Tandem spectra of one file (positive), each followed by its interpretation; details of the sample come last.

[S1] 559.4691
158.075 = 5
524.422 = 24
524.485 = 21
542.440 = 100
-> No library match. Tentative formulas, best first: C31H63N2O6+ (score 0.19, explains 70%). RT 613 s.

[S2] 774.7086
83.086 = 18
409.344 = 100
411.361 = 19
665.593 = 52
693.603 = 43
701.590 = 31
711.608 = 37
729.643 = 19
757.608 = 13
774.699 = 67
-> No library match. Formula: undetermined. Low-mass fragments fit 83.086 C6H11+. RT 613 s.

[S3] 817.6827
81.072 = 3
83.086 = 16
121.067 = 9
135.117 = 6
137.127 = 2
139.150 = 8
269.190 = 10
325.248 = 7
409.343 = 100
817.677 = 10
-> Ion formula C58H89O2+; adduct and structure open. RT 613 s.

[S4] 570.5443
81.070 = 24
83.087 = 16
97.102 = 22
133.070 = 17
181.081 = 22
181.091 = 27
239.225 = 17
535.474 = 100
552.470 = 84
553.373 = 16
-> Ion formula probably C35H72NO4+. Some main peaks are unassigned, so the spectrum may be mixed. RT 614 s.

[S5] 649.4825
242.222 = 6
250.257 = 4
383.400 = 27
468.350 = 3
490.458 = 12 C36H58+•
490.480 = 3
508.465 = 45
508.490 = 5
614.507 = 6
649.483 = 100 C40H66NaO5+ (precursor)
-> Ion C40H66NaO5+, likely [M+Na]+ of C40H66O5; structure open. This ion alone may not settle the call. RT 614 s.

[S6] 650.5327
259.211 = 15
277.223 = 10
339.291 = 66 C21H39O3+
351.250 = 12
509.465 = 8
615.496 = 100 C39H67O5+
615.596 = 12
632.479 = 8
632.577 = 11
633.505 = 8
-> Ion formula probably C39H72NO6+. RT 614 s.

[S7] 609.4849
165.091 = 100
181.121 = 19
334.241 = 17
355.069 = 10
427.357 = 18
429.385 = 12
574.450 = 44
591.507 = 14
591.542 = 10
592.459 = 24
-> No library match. Tentative formulas, best first: C35H65N2O6+ (score 0.51, explains 70%). The first would be C35H61NO6 as [M+NH4]+. If C35H65N2O6+: fragment formulas: 592.459 C35H62NO6+, 574.450 C35H60NO5+, 429.385 C28H49N2O+, 427.357 C24H47N2O4+, 181.121 C11H17O2+, 165.091 C10H13O2+. Precursor loses NH3 to 592.459, H2O + NH3 to 574.450. RT 615 s.

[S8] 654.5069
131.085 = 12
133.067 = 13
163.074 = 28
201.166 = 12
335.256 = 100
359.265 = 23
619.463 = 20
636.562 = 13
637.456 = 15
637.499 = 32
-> Ion formula probably C41H68NO5+. RT 615 s.

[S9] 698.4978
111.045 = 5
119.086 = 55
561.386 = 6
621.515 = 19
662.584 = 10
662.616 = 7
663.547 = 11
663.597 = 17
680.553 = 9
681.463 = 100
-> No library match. Tentative formulas, best first: C42H68NO7+ (score 0.27, explains 52%). Low-mass fragments fit 119.086 C9H11+, 111.045 C6H7O2+. RT 615 s.

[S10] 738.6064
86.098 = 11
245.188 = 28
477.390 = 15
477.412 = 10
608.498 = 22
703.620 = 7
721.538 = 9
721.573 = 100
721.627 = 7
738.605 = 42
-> Ion C41H80N5O6+, likely [M+NH4]+ of C41H76N4O6; structure open. RT 615 s.

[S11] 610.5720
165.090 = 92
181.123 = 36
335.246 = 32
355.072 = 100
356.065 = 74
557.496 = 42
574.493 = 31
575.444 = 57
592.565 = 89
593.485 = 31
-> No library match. Formula: undetermined. Precursor loses H2O to 592.565. RT 616 s.

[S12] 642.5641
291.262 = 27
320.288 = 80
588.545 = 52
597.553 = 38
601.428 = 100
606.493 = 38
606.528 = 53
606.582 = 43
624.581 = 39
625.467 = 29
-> Ion formula probably C38H76NO6+. This scan alone may not settle the call. Some main peaks are unassigned, so the spectrum may be mixed. RT 616 s.

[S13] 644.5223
135.115 = 6
165.090 = 46 C10H13O2+
181.125 = 7
427.357 = 14 C29H47O2+
429.373 = 20 C29H49O2+
572.526 = 7
608.527 = 6
609.489 = 100 C40H65O4+
609.533 = 8
644.513 = 10
-> Ion C40H70NO5+, likely [M+NH4]+ of C40H66O5; structure open. RT 616 s.

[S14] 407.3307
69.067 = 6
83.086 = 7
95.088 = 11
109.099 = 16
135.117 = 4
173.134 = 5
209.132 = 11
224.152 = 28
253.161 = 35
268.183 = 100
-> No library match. Tentative formulas, best first: C29H43O+ (score 0.70, explains 63%). If C29H43O+: fragments: 253.161 C18H21O+, 209.132 C16H17+, 173.134 C13H17+, 135.117 C10H15+, 83.086 C6H11+. RT 616 s.

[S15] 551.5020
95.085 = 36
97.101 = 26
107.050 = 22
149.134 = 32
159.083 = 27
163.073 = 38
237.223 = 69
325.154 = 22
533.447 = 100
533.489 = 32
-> Ion formula probably C35H67O4+. RT 616 s.

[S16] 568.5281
85.067 = 30
95.086 = 32 C7H11+
109.100 = 26 C8H13+
121.102 = 28 C9H13+
237.222 = 46 C16H29O+
255.231 = 32 C16H31O2+
329.272 = 42
533.511 = 48
551.464 = 39
551.503 = 100 C35H67O4+
-> Ion formula probably C35H70NO4+. RT 616 s.
Possible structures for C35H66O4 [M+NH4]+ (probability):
0.05 8-[(Z)-nonadec-9-enoyl]oxyhexadecanoic acid, CCCCCCCCCC=CCCCCCCCC(=O)OC(CCCCCCCC)CCCCCCC(=O)O
0.04 8-[(Z)-heptadec-10-enoyl]oxyoctadecanoic acid, CCCCCCC=CCCCCCCCCC(=O)OC(CCCCCCCCCC)CCCCCCC(=O)O
0.04 2-[(Z)-pentadec-10-enoyl]oxyicosanoic acid, CCCCC=CCCCCCCCCC(=O)OC(CCCCCCCCCCCCCCCCCC)C(=O)O
0.04 2-[(Z)-heptadec-10-enoyl]oxyoctadecanoic acid, CCCCCCC=CCCCCCCCCC(=O)OC(CCCCCCCCCCCCCCCC)C(=O)O
0.04 5-[(Z)-heptadec-10-enoyl]oxyoctadecanoic acid, CCCCCCC=CCCCCCCCCC(=O)OC(CCCCCCCCCCCCC)CCCC(=O)O
0.79 none of these

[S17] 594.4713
123.119 = 4
135.116 = 4
161.131 = 5
397.383 = 100 C29H49+
558.493 = 4
559.466 = 7
559.489 = 4
573.478 = 5
576.519 = 7
594.470 = 13 C35H64NO6+ (precursor)
-> [M+NH4]+ of C35H60O6; a weak lead is Daucosterol, CCC(CCC(C)C1CCC2C3CC=C4CC(OC5OC(CO)C(O)C(O)C5O)CCC4(C)C3CCC12C)C(C)C or something close to it. RT 616 s.

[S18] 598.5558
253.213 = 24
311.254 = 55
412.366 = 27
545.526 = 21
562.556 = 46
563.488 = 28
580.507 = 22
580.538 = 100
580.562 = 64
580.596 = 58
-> Ion formula probably C40H72NO2+. RT 617 s.

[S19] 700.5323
276.267 = 25 C19H34N+
384.323 = 42
401.351 = 31
502.463 = 13 C33H60NO2+
520.480 = 18
664.596 = 7
665.594 = 100
682.523 = 48 C39H72NO8+
682.589 = 7
683.599 = 36
-> Ion formula probably C39H74NO9+. RT 617 s.

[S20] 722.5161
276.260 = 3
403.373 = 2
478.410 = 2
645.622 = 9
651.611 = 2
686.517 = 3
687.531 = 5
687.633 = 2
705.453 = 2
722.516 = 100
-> Ion formula probably C39H73NNaO9+. This ion alone may not settle the call. RT 617 s.

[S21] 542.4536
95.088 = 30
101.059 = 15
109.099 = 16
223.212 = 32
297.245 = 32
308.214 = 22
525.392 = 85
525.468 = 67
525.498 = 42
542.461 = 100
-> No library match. Formula: undetermined. RT 617 s.

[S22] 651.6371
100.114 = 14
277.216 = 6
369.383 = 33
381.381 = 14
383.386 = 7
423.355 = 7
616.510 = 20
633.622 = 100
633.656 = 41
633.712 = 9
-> Ion formula C41H83N2O3+; adduct and structure open. This scan alone may not settle the call. RT 617 s.

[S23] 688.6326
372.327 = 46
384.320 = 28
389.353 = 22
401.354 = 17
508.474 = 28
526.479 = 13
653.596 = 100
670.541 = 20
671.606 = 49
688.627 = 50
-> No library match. Tentative formulas, best first: C43H82N3O3+ (score 0.57, explains 75%). If C43H82N3O3+: fragment formulas: 671.606 C43H79N2O3+, 653.596 C43H77N2O2+, 508.474 C32H62NO3+, 401.354 C26H45N2O+, 389.353 C25H45N2O+, 372.327 C25H42NO+. Precursor loses NH3 to 671.606, H2O + NH3 to 653.596. RT 617 s.

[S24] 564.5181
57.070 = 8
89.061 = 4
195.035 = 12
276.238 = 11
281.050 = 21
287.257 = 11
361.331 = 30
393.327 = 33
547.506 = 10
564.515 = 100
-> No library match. Formula: undetermined. Low-mass fragments fit 89.061 C4H9O2+, 57.070 C4H9+. RT 619 s.

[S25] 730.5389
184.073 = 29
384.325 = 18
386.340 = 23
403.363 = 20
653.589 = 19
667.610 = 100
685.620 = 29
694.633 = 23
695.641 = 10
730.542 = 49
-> Ion formula probably C40H77NO8P+. RT 619 s.

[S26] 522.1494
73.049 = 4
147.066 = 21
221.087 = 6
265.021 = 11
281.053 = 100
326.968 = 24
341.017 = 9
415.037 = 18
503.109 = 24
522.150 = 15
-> Likely siloxane background ion. RT 619 s.

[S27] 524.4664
233.234 = 5
245.227 = 10 C18H29+
250.255 = 24 C17H32N+
262.253 = 100 C18H32N+
283.046 = 11
476.463 = 9
488.431 = 12
488.443 = 6
488.454 = 9
506.463 = 40
-> Tentatively the lipid Cer 32:2;O3 (C32H61NO4, [M+H]+). RT 620 s.

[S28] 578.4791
55.054 = 17 C4H7+
93.068 = 11
119.088 = 6
161.134 = 29 C12H17+
283.230 = 10
337.271 = 16
543.425 = 13
543.445 = 100 C35H59O4+
561.470 = 14
-> Ion formula probably C35H64NO5+. RT 620 s.

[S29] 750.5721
282.278 = 11 C18H36NO+
300.286 = 5
330.263 = 3
534.476 = 6 C30H64NO6+
552.486 = 12
552.506 = 4
561.482 = 4
570.508 = 50 C34H68NO5+
588.517 = 100 C34H70NO6+
732.565 = 3
-> Tentatively the lipid HexCer 34:0;O5 (C40H79NO11, [M+H]+). RT 620 s.

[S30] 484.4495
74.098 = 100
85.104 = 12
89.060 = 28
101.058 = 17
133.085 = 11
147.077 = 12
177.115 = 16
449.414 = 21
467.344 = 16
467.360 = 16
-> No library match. Formula: undetermined. Precursor loses H2O + NH3 to 449.414. Low-mass fragments fit 89.060 C4H9O2+, 74.098 C4H12N+. Possible markers: 89.060 (polyethylene glycol unit). RT 621 s.

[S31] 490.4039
71.085 = 3
80.050 = 100 C5H6N+
83.089 = 4
100.113 = 3
121.064 = 23 C8H9O+
135.087 = 3
147.084 = 6
243.179 = 5
289.280 = 4
411.361 = 29 C29H47O+
-> Ion formula probably C34H52NO+. RT 621 s.

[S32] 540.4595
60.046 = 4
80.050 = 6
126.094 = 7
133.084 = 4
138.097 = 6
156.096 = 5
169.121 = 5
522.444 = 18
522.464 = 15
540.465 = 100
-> Ion formula probably C32H62NO5+. This scan alone may not settle the call. RT 622 s.

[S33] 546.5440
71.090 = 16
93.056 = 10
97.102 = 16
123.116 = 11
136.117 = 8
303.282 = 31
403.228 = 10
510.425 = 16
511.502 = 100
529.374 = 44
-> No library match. Formula: undetermined. Low-mass fragments fit 97.102 C7H13+. RT 622 s.

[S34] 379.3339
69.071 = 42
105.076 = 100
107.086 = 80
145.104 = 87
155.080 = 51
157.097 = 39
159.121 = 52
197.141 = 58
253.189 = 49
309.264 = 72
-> Ion formula probably C28H43+. This scan alone may not settle the call. RT 622 s.

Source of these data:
Source given for the study: unidentified soil organisms
MS platform: TripleTOF 5600
Run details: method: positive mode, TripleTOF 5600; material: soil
Data set: Nitrogen deposition soil samples
